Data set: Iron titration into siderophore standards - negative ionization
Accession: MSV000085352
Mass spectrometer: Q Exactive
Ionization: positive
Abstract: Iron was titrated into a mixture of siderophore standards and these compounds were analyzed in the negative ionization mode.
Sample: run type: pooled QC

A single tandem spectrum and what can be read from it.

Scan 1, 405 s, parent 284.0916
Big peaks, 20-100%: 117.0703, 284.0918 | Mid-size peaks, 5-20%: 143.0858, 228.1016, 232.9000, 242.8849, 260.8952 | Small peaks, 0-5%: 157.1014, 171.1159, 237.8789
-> Best ion formula, uncertain: C16H14NO4+. This scan alone may not settle the call.
